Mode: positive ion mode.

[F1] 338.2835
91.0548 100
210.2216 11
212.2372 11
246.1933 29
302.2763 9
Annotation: Low-mass fragments fit 91.0548 C7H7+. Often a marker: 91.0548 (benzyl or tropylium); isomers are possible. Candidate ion formulas, none certain: C24H36N+ 0.52. Retention 599 s.

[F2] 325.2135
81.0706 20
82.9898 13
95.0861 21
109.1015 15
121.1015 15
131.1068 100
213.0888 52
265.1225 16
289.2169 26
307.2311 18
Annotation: Ion formula probably C15H34O5P+. This scan alone may not settle the call. Retention 604 s.

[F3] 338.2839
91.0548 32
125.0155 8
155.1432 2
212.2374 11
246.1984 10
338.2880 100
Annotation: Low-mass fragments fit 91.0548 C7H7+. Often a marker: 91.0548 (benzyl or tropylium); isomers are possible. Retention 605 s.

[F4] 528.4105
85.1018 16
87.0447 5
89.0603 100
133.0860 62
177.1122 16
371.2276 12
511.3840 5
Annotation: Tentatively CCCCCCCCCCOCCOCCOCCOCCOCCOCCOCCOCCO or a related isomer (C26H54O9, [M+NH4]+). Retention 607 s.
Ranked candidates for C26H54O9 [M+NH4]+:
  CCCCCCCCCCOCCOCCOCCOCCOCCOCCOCCOCCO: 69%
  none of these: 31%

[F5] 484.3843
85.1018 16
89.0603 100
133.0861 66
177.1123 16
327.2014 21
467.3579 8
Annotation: Tentatively CCCCCCCCCCOCCOCCOCCOCCOCCOCCOCCO or a related isomer (C24H50O8, [M+NH4]+). Retention 608 s.
Ranked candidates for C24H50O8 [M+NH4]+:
  CCCCCCCCCCOCCOCCOCCOCCOCCOCCOCCO: 66%
  none of these: 34%

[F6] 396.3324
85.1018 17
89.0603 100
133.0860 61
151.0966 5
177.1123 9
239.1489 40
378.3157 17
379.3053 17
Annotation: Tentatively 2-[2-[2-[2-(2-decoxyethoxy)ethoxy]ethoxy]ethoxy]ethanol, CCCCCCCCCCOCCOCCOCCOCCOCCO or a related isomer (C20H42O6, [M+NH4]+). Retention 610 s.
Ranked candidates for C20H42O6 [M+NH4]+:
  2-[2-[2-[2-(2-decoxyethoxy)ethoxy]ethoxy]ethoxy]ethanol, CCCCCCCCCCOCCOCCOCCOCCOCCO: 51%
  CCCCC(C)CCCCOCCOCCOCCOCCOCCO: 6%
  CCCCCCC(C)CCOCCOCCOCCOCCOCCO: 5%
  CC(C)CCCCCCCOCCOCCOCCOCCOCCO: 4%
  CCCCCC(C)CCCOCCOCCOCCOCCOCCO: 4%
  none of these: 30%

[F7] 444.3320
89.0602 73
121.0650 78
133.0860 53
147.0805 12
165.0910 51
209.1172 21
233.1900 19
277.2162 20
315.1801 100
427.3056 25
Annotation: Neutral losses: NH3 to 427.3056. [M+NH4]+ of C24H42O6, probably CC(C)(C)CC(C)(C)c1ccc(OCCOCCOCCOCCOCCO)cc1. Class: Benzene and substituted derivatives. Retention 614 s.
Ranked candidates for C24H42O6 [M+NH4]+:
  CC(C)(C)CC(C)(C)c1ccc(OCCOCCOCCOCCOCCO)cc1: 76%
  none of these: 24%

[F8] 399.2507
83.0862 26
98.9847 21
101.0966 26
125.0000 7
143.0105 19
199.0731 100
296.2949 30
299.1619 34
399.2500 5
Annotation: [M+H]+ of C18H39O7P, probably Tri(butoxyethyl)phosphate, CCCCOCCOP(=O)(OCCOCCCC)OCCOCCCC. Retention 615 s.
Ranked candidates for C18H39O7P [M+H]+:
  Tri(butoxyethyl)phosphate, CCCCOCCOP(=O)(OCCOCCCC)OCCOCCCC: 89%
  none of these: 11%

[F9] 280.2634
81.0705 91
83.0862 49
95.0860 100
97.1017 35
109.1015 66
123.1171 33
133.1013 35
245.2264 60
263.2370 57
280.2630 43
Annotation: Neutral losses: NH3 to 263.2370, H2O + NH3 to 245.2264. Likely the lipid FA 18:2 amide (C18H33NO, [M+H]+). Retention 618 s.

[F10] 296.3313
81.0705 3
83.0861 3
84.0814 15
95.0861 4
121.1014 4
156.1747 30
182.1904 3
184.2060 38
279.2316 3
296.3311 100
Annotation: Likely formula C20H42N ([M]+, ion C20H42N+). Retention 619 s.

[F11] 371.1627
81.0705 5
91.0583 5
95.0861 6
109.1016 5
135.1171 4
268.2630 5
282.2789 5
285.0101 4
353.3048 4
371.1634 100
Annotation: Low-mass fragments fit 135.1171 C10H15+, 109.1016 C8H13+, 95.0861 C7H11+, 81.0705 C6H9+. Retention 626 s.

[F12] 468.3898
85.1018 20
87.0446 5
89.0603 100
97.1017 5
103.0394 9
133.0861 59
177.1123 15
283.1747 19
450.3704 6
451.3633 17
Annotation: Likely formula C24H50O7 ([M+NH4]+, ion C24H54NO7+). Retention 627 s.
Ranked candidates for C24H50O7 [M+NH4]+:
  Hexaethylene glycol monododecyl ether, CCCCCCCCCCCCOCCOCCOCCOCCOCCOCCO: 38%
  CCCCCCCCCCC(C)OCCOCCOCCOCCOCCOCCO (in silico): 5%
  none of these: 57%

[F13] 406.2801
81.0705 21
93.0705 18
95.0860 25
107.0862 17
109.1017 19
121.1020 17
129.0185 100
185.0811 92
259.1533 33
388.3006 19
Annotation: Tentatively CCCCCCOC(=O)C(O)(CC(=O)OCCCC)CC(=O)OCCCC or a related isomer (C20H36O7, [M+NH4]+). Class: Carboxylic acids and derivatives. Retention 630 s.
Ranked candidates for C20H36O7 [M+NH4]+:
  CCCCCCOC(=O)C(O)(CC(=O)OCCCC)CC(=O)OCCCC: 8%
  CCCCCCOC(=O)CC(O)(CC(=O)OCCCC)C(=O)OCCCC (in silico): 4%
  none of these: 88%

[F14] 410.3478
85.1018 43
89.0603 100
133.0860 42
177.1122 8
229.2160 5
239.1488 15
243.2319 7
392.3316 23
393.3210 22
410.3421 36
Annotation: Tentatively 2-[2-[2-[2-(2-undecoxyethoxy)ethoxy]ethoxy]ethoxy]ethanol, CCCCCCCCCCCOCCOCCOCCOCCOCCO or a related isomer (C21H44O6, [M+NH4]+). Class: Organooxygen compounds. Retention 631 s.

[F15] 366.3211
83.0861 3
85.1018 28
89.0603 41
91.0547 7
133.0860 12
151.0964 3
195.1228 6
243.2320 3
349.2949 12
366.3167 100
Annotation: Neutral losses: NH3 to 349.2949. Low-mass fragments fit 133.0860 C6H13O3+, 91.0547 C7H7+, 89.0603 C4H9O2+, 85.1018 C6H13+, 83.0861 C6H11+. Often a marker: 133.0860 (polyethylene glycol unit), 91.0547 (benzyl or tropylium), 89.0603 (polyethylene glycol unit); isomers are possible. Retention 631 s.

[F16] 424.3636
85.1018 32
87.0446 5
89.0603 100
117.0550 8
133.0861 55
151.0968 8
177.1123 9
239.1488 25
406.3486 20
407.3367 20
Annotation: Likely Laureth-5, CCCCCCCCCCCCOCCOCCOCCOCCOCCO or a close isomer (C22H46O6, [M+NH4]+). Retention 635 s.
Ranked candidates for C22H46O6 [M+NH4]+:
  Laureth-5, CCCCCCCCCCCCOCCOCCOCCOCCOCCO: 80%
  none of these: 20%

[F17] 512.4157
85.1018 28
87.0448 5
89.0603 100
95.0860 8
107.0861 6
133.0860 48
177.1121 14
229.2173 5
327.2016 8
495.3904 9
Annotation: Tentatively Dodecylheptaglycol, CCCCCCCCCCCCOCCOCCOCCOCCOCCOCCOCCO or a related isomer (C26H54O8, [M+NH4]+). Class: Organooxygen compounds. Retention 635 s.
Ranked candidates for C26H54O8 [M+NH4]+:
  Dodecylheptaglycol, CCCCCCCCCCCCOCCOCCOCCOCCOCCOCCOCCO: 67%
  none of these: 33%

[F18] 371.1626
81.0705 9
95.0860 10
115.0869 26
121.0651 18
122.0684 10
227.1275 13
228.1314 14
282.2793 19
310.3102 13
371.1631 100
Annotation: Low-mass fragments fit 121.0651 C8H9O+, 115.0869 C5H11N2O+, 95.0860 C7H11+, 81.0705 C6H9+. Retention 636 s.

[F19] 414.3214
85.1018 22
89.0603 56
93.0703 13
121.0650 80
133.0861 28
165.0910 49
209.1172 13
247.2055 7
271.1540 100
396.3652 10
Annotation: Likely formula C23H40O5 ([M+NH4]+, ion C23H44NO5+). Retention 638 s.
Ranked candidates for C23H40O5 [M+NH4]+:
  CCCCCCC(C)(C)c1ccc(OCCOCCOCCOCCO)cc1: 30%
  none of these: 70%

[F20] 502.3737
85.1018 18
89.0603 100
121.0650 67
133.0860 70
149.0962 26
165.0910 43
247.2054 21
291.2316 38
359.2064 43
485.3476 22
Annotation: Neutral losses: NH3 to 485.3476. Tentatively CCCCCCCCCc1ccc(OCCOCCOCCOCCOCCOCCO)cc1 or a related isomer (C27H48O7, [M+NH4]+). Class: Benzene and substituted derivatives. Retention 638 s.
Ranked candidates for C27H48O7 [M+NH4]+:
  CCCCCCC(C)(C)c1ccc(OCCOCCOCCOCCOCCOCCO)cc1: 21%
  CCCCCCCCCc1ccc(OCCOCCOCCOCCOCCOCCO)cc1: 14%
  none of these: 65%

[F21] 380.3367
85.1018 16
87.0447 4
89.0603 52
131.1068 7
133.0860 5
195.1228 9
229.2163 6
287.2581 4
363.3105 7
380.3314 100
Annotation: Neutral losses: NH3 to 363.3105. Low-mass fragments fit 133.0860 C6H13O3+, 131.1068 C7H15O2+, 89.0603 C4H9O2+, 87.0447 C4H7O2+, 85.1018 C6H13+. Often a marker: 89.0603 (polyethylene glycol unit); isomers are possible. Retention 640 s.

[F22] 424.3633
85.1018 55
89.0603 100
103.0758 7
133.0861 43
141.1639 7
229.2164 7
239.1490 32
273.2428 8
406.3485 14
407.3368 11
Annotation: Likely Laureth-5, CCCCCCCCCCCCOCCOCCOCCOCCOCCO or a close isomer (C22H46O6, [M+NH4]+). Retention 640 s.
Ranked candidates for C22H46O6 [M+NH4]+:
  Laureth-5, CCCCCCCCCCCCOCCOCCOCCOCCOCCO: 78%
  none of these: 22%

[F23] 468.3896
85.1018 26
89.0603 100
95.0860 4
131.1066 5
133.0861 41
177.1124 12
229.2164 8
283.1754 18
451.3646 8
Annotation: Likely formula C24H50O7 ([M+NH4]+, ion C24H54NO7+). Retention 640 s.
Ranked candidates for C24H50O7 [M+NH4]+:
  Hexaethylene glycol monododecyl ether, CCCCCCCCCCCCOCCOCCOCCOCCOCCOCCO: 38%
  CCCCCCCCCCC(C)OCCOCCOCCOCCOCCOCCO (in silico): 5%
  none of these: 57%

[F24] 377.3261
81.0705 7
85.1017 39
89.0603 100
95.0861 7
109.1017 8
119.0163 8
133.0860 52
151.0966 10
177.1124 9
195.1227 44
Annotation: Tentatively 2-[2-[2-(2-tridecoxyethoxy)ethoxy]ethoxy]ethanol, CCCCCCCCCCCCCOCCOCCOCCOCCO or a related isomer (C21H44O5, [M+H]+). Retention 644 s.
Ranked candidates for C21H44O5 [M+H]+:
  2-[2-[2-(2-tridecoxyethoxy)ethoxy]ethoxy]ethanol, CCCCCCCCCCCCCOCCOCCOCCOCCO: 60%
  none of these: 40%

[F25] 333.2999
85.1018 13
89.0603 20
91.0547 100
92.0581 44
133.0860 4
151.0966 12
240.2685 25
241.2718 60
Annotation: Likely formula C19H40O4 ([M+H]+, ion C19H41O4+). Retention 645 s.
Ranked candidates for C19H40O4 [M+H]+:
  2-[2-(2-tridecoxyethoxy)ethoxy]ethanol, CCCCCCCCCCCCCOCCOCCOCCO: 46%
  2-[2-[2-(11-methyldodecoxy)ethoxy]ethoxy]ethanol, CC(C)CCCCCCCCCCOCCOCCOCCO: 3%
  none of these: 51%

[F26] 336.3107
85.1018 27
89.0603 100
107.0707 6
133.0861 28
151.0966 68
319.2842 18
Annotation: Neutral losses: NH3 to 319.2842. Likely Triethylene Glycol Monododecyl Ether, CCCCCCCCCCCCOCCOCCOCCO or a close isomer (C18H38O4, [M+NH4]+). Retention 646 s.
Ranked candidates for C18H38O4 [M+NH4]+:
  Triethylene Glycol Monododecyl Ether, CCCCCCCCCCCCOCCOCCOCCO: 72%
  2-[2-[2-(10-methylundecoxy)ethoxy]ethoxy]ethanol, CC(C)CCCCCCCCCOCCOCCOCCO: 6%
  2-[2-[2-(3-methylundecoxy)ethoxy]ethoxy]ethanol, CCCCCCCCC(C)CCOCCOCCOCCO: 5%
  2-[2-[2-(9-methylundecoxy)ethoxy]ethoxy]ethanol, CCC(C)CCCCCCCCOCCOCCOCCO: 4%
  2-[2-[2-(5-methylundecoxy)ethoxy]ethoxy]ethanol, CCCCCCC(C)CCCCOCCOCCOCCO: 3%
  none of these: 10%

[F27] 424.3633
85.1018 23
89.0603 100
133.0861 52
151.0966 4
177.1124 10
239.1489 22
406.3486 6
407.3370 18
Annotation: Neutral losses: NH3 to 407.3370. Likely Laureth-5, CCCCCCCCCCCCOCCOCCOCCOCCOCCO or a close isomer (C22H46O6, [M+NH4]+). Retention 647 s.
Ranked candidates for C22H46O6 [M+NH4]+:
  Laureth-5, CCCCCCCCCCCCOCCOCCOCCOCCOCCO: 82%
  none of these: 18%

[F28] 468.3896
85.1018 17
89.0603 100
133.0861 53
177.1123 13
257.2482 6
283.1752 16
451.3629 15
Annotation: Likely formula C24H50O7 ([M+NH4]+, ion C24H54NO7+). Retention 647 s.
Ranked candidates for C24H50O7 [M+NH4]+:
  Hexaethylene glycol monododecyl ether, CCCCCCCCCCCCOCCOCCOCCOCCOCCOCCO: 38%
  CCCCCCCCCCC(C)OCCOCCOCCOCCOCCOCCO (in silico): 5%
  none of these: 57%

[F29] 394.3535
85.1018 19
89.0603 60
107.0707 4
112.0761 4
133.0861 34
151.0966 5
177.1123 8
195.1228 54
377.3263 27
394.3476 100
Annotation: Low-mass fragments fit 133.0861 C6H13O3+, 112.0761 C6H10NO+, 107.0707 C4H11O3+, 89.0603 C4H9O2+, 85.1018 C6H13+. Often a marker: 133.0861 (polyethylene glycol unit), 89.0603 (polyethylene glycol unit); isomers are possible. Retention 649 s.

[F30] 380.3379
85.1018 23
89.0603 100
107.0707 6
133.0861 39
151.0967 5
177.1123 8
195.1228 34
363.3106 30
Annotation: Low-mass fragments fit 133.0861 C6H13O3+, 107.0707 C4H11O3+, 89.0603 C4H9O2+, 85.1018 C6H13+. Often a marker: 133.0861 (polyethylene glycol unit), 89.0603 (polyethylene glycol unit); isomers are possible. Retention 650 s.

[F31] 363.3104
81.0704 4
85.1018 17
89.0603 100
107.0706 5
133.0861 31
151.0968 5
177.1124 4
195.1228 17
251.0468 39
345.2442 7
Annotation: Tentatively 3,6,9,12-Tetraoxatetracosan-1-ol, CCCCCCCCCCCCOCCOCCOCCOCCO or a related isomer (C20H42O5, [M+H]+). Retention 651 s.
Ranked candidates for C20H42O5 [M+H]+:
  3,6,9,12-Tetraoxatetracosan-1-ol, CCCCCCCCCCCCOCCOCCOCCOCCO: 66%
  2-[2-[2-[2-(3-methylundecoxy)ethoxy]ethoxy]ethoxy]ethanol, CCCCCCCCC(C)CCOCCOCCOCCOCCO: 4%
  none of these: 30%

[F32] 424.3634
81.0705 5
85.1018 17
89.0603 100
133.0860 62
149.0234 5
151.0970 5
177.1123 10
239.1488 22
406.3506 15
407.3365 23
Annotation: Likely Laureth-5, CCCCCCCCCCCCOCCOCCOCCOCCOCCO or a close isomer (C22H46O6, [M+NH4]+). Retention 652 s.
Ranked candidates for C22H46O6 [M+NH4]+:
  Laureth-5, CCCCCCCCCCCCOCCOCCOCCOCCOCCO: 80%
  none of these: 20%

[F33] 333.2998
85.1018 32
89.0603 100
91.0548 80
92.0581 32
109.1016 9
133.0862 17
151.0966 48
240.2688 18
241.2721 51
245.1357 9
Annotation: Tentatively 2-[2-(2-tridecoxyethoxy)ethoxy]ethanol, CCCCCCCCCCCCCOCCOCCOCCO or a related isomer (C19H40O4, [M+H]+). Retention 653 s.
Ranked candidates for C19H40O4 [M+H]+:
  2-[2-(2-tridecoxyethoxy)ethoxy]ethanol, CCCCCCCCCCCCCOCCOCCOCCO: 39%
  none of these: 61%

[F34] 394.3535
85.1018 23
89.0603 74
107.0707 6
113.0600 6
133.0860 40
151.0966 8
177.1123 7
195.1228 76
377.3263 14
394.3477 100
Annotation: Low-mass fragments fit 133.0860 C6H13O3+, 113.0600 C6H9O2+, 107.0707 C4H11O3+, 89.0603 C4H9O2+, 85.1018 C6H13+. Often a marker: 133.0860 (polyethylene glycol unit), 89.0603 (polyethylene glycol unit); isomers are possible. Retention 655 s.

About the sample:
Source given for the study: environmental samples
Instrument: Q Exactive
Preparation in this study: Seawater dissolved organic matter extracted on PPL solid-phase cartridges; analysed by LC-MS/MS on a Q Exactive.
Setting: coastal survey (MBHUI)
Extract: PPL solid phase extraction
Material: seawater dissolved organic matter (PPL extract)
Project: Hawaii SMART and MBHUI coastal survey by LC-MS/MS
